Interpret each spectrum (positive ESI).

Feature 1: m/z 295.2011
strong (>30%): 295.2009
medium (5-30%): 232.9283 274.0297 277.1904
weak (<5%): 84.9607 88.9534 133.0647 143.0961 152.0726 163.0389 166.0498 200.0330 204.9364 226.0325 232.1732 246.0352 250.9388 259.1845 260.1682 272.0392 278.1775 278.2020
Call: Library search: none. Formula: undetermined. Losses from the precursor: H2O to 277.1904. tR 2.5 min.

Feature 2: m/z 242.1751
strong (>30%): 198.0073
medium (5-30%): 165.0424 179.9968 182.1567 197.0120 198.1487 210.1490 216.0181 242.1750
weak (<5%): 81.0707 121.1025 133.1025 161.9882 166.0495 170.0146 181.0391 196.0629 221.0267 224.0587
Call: Best ion formula, uncertain: C13H24NO3+. Some main peaks are unassigned, so the spectrum may be mixed. tR 2.5 min.

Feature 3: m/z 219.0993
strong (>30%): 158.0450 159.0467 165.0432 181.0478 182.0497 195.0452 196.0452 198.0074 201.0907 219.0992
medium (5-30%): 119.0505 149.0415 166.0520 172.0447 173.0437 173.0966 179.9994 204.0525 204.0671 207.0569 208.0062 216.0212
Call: Ion formula C11H16NaO3+; adduct and structure open. Another ion of the same compound would help confirm this. Some main peaks are unassigned, so the spectrum may be mixed. tR 2.5 min.

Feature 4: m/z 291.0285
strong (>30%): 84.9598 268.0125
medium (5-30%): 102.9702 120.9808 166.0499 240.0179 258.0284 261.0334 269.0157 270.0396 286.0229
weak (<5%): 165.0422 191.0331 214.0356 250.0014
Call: Likely calcium adduct ion: CaC11H11N2O5+. tR 2.6 min.

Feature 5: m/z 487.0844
strong (>30%): 487.0843 [C21H20NaO12+ precursor]
medium (5-30%): 185.0419 [C6H10NaO5+] 324.0235 [C15H9NaO7+•] 325.0310 [C15H10NaO7+]
weak (<5%): 85.0284 186.0455 326.0346
Call: [M+Na]+ of C21H20O12; a weak lead is Hyperoside, O=c1c(OC2OC(CO)C(O)C(O)C2O)c(-c2ccc(O)c(O)c2)oc2cc(O)cc(O)c12 or something close to it. tR 2.6 min.
Structure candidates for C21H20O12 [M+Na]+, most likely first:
  Hyperoside, O=c1c(OC2OC(CO)C(O)C(O)C2O)c(-c2ccc(O)c(O)c2)oc2cc(O)cc(O)c12 0.64
  Isoquercitroside, O=c1c(OC2OC(C(O)CO)C(O)C2O)c(-c2ccc(O)c(O)c2)oc2cc(O)cc(O)c12 0.08
  other 0.28

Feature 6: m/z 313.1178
strong (>30%): 121.0648 [C8H9O+] 193.0608 [C9H9N2O3+] 313.1176 [C17H17N2O4+ precursor]
medium (5-30%): 93.0699 [C7H9+] 122.0681 148.0757 [C9H10NO+]
weak (<5%): 166.0500 [C8H8NO3+] 194.0642 285.1231
Call: Ion C17H17N2O4+, likely [M+H]+ of C17H16N2O4; structure open. A better scan would help confirm this. tR 2.6 min.
Structure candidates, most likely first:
  O=C1COc2cc(C(=O)NC3CCCc4occc43)ccc2N1 as [M+H]+ 0.09
  Miraxanthin-III, O=C(O)C1=CC(=CC=NCCc2ccc(O)cc2)CC(C(=O)O)N1 as [M+H-H2O]+ 0.04
  O=C(C=Cc1ccc([N+](=O)[O-])cc1)NCCc1ccc(O)cc1 as [M+H]+ 0.03
  other 0.84

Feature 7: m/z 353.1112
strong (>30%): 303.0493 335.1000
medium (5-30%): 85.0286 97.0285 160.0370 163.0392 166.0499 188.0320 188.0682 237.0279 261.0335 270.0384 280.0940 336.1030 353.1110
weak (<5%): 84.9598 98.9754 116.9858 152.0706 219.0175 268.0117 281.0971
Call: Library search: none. Candidate ion formulas, none certain: C12H22N2O8P+ (87% of fragment height). Losses from the precursor: H2O to 335.1000. Low-mass fragments fit 85.0286 C4H5O2+. tR 2.6 min.

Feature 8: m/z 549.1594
strong (>30%): 303.0492 [C15H11O7+] 377.0181
medium (5-30%): 85.0285 [C4H5O2+] 89.0606 [C4H9O2+] 133.0873 194.0475 276.0370 337.0691 [C19H13O6+] 349.0713 378.0212 379.0877 [C14H19O12+] 391.0880 [C15H19O12+] 393.1031 [C15H21O12+] 395.0291 405.1030 [C16H21O12+] 423.1074 [C23H19O8+] 459.1166 [C19H23O13+] 477.1166 [C26H21O9+] 495.1272 [C26H23O10+] 496.1419 503.0500 513.1411 [C26H25O11+]
Call: Ion C26H29O13+, likely [M+H]+ of C26H28O13; structure open. tR 2.6 min.

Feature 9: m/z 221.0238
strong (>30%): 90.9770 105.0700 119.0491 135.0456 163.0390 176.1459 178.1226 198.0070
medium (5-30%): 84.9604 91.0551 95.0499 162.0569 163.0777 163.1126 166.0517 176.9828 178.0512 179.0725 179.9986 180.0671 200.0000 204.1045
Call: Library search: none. Formula: undetermined. Low-mass fragments fit 95.0499 C6H7O+. tR 2.6 min.

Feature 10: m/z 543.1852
strong (>30%): 543.1838 [C26H32NaO11+ precursor]
medium (5-30%): 137.0598 [C8H9O2+] 140.0704 161.0617 175.0780 203.0531 [C6H12NaO6+] 211.0732 [C12H12NaO2+] 251.1107 [C10H19O7+] 279.1056 311.1271 333.1153 [C12H22NaO9+] 378.0819 395.1341
weak (<5%): 86.0968 138.0647 187.0772 194.0470 199.0772 291.1055 345.1146 [C13H22NaO9+] 365.1395 377.0206
Call: [M+Na]+ of C26H32O11; a weak lead is COc1cc(C2Oc3c(OC)cc(C=CCOC4OC(CO)C(O)C(O)C4O)cc3C2CO)ccc1O or something close to it. tR 2.6 min.

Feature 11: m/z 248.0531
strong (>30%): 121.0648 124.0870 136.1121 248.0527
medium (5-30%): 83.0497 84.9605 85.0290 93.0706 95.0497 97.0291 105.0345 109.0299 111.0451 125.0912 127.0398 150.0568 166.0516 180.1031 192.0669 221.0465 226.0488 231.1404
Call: Ion formula C10H11NNaO5+; adduct and structure open. Another ion of the same compound would help confirm this. Some main peaks are unassigned, so the spectrum may be mixed. tR 2.6 min.

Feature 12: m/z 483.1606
strong (>30%): 166.0500 [C8H8NO3+] 203.0702 [C12H11O3+] 230.0811 [C13H12NO3+] 258.0757 [C14H12NO4+] 290.1017 [C15H16NO5+]
medium (5-30%): 138.0548 [C7H8NO2+] 175.0756 [C11H11O2+] 196.0606 [C9H10NO4+] 224.0558 [C10H10NO5+] 238.0712 [C11H12NO5+] 259.0792 271.0701 [C14H11N2O4+] 275.1033 [C14H15N2O4+] 276.0903 285.0875 [C15H13N2O4+] 291.1049 313.0812 [C13H15NO8+•] 328.0820 331.0931 [C16H15N2O6+] 346.0988 [C13H18N2O9+•] 363.1180 [C17H19N2O7+] 419.1082 [C19H19N2O9+]
Call: Best ion formula, uncertain: C21H27N2O11+. tR 2.7 min.

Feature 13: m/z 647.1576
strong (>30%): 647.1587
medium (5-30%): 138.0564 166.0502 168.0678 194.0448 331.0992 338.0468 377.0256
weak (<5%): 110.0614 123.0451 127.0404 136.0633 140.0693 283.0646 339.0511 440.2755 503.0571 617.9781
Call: [M+Na]+ of C28H32O16: isorhamnetin-3-O-rutinoside, COc1cc(-c2oc3cc(O)cc(O)c3c(=O)c2OC2OC(COC3OC(C)C(O)C(O)C3O)C(O)C(O)C2O)ccc1O, or an isomer much like it. tR 2.7 min.

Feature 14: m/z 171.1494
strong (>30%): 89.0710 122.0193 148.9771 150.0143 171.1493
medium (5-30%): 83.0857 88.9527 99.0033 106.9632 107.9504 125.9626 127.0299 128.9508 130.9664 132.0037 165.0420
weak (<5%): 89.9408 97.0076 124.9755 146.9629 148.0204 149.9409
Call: Best ion formula, uncertain: C9H19N2O+. This spectrum alone may not be enough to confirm it. Some main peaks are unassigned, so the spectrum may be mixed. tR 2.7 min.

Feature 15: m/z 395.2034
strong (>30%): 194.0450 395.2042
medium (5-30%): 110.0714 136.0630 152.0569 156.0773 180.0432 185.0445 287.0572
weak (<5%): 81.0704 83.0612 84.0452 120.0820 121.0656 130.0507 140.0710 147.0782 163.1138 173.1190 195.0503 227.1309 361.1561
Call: Ion formula C19H32NaO7+; adduct and structure open. Another ion of the same compound would help confirm this. tR 2.7 min.

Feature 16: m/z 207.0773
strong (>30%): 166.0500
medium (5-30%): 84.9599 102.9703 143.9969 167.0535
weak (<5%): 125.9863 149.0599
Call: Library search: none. Candidate ion formulas, none certain: C10H11N2O3+ (47% of fragment height). tR 2.7 min.

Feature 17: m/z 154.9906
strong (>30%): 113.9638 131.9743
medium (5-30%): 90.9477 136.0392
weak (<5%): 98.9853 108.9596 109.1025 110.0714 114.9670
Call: Likely inorganic or metal-containing ion. tR 2.7 min.

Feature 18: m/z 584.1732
strong (>30%): 138.0550 [C7H8NO2+] 166.0500 [C8H8NO3+]
medium (5-30%): 110.0601 [C6H8NO+] 167.0535 194.0449 [C9H8NO4+]
weak (<5%): 122.0600 127.0390 [C6H7O3+]
Call: Best ion formula, uncertain: C24H30N3O14+. tR 2.7 min.

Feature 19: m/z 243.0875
strong (>30%): 243.0877 [C12H11N4O2+ precursor]
medium (5-30%): 147.0442 [C9H7O2+] 172.0872 [C10H10N3+] 198.1856 216.0772 [C11H10N3O2+]
weak (<5%): 86.0971 102.0557 105.0709 [C8H9+] 107.0502 [C7H7O+] 156.0671 168.0674 173.0925 192.0358 197.0149 198.0103 198.0686 200.0843 200.1670 212.0587 217.0824 218.0948 238.0423
Call: Likely lumichrome, Cc1cc2nc3[nH]c(=O)[nH]c(=O)c3nc2cc1C or a close isomer (C12H10N4O2, [M+H]+). tR 2.7 min.
Structure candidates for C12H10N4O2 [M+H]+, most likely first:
  lumichrome, Cc1cc2nc3[nH]c(=O)[nH]c(=O)c3nc2cc1C 0.26
  other 0.74

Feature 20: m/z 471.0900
strong (>30%): 471.0899 [C21H20NaO11+ precursor]
medium (5-30%): 185.0421 [C6H10NaO5+] 308.0285 [C15H9NaO6+•] 309.0359 [C15H10NaO6+]
weak (<5%): 186.0457 310.0396
Call: Likely Kaempferol-3-O-glucoside, O=c1c(OC2OC(CO)C(O)C(O)C2O)c(-c2ccc(O)cc2)oc2cc(O)cc(O)c12 or a close isomer (C21H20O11, [M+Na]+). tR 2.7 min.
Structure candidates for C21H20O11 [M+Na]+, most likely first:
  Kaempferol-3-O-glucoside, O=c1c(OC2OC(CO)C(O)C(O)C2O)c(-c2ccc(O)cc2)oc2cc(O)cc(O)c12 0.82
  kaempferol 3-O-glucofuranoside, O=c1c(OC2OC(C(O)CO)C(O)C2O)c(-c2ccc(O)cc2)oc2cc(O)cc(O)c12 0.04
  other 0.14

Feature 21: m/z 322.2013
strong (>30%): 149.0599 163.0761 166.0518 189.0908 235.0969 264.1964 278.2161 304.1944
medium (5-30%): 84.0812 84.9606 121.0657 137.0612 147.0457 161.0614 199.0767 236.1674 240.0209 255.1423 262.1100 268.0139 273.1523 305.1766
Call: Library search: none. Candidate ion formulas, none certain: C18H28NO4+ (48% of fragment height). Assuming C18H28NO4+: peaks explained: 305.1766 C18H25O4+, 264.1964 C16H26NO2+, 235.0969 C13H15O4+, 189.0908 C12H13O2+, 163.0761 C10H11O2+, 149.0599 C9H9O2+, 121.0657 C8H9O+, 84.0812 C5H10N+. tR 2.8 min.

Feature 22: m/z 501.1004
strong (>30%): 501.1006 [C22H22NaO12+ precursor]
medium (5-30%): 163.0392 [C9H7O3+] 185.0421 [C6H10NaO5+] 338.0396 [C16H11NaO7+•] 339.0473 [C16H12NaO7+]
weak (<5%): 85.0292 86.0970 140.0701 164.0428 230.1157 320.0885 339.0096 340.0497
Call: [M+Na]+ of C22H22O12; a weak lead is Isorhamnetin-3-O-glucoside, COc1cc(-c2oc3cc(O)cc(O)c3c(=O)c2OC2OC(CO)C(O)C(O)C2O)ccc1O or something close to it. tR 2.8 min.
Structure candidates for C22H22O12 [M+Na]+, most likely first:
  Isorhamnetin-3-O-glucoside, COc1cc(-c2oc3cc(O)cc(O)c3c(=O)c2OC2OC(CO)C(O)C(O)C2O)ccc1O 0.62
  Rhamnetin 3-galactoside, COc1cc(O)c2c(=O)c(OC3OC(CO)C(O)C(O)C3O)c(-c3ccc(O)c(O)c3)oc2c1 0.20
  other 0.18

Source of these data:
Source: Zea mays
MS platform: Q-Exactive
Preparation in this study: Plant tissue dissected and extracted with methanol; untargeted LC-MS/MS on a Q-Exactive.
This injection: treatment: untreated control; extract: methanol; material: corn plant tissue
Study: Corn-Bacillus Interaction V
MassIVE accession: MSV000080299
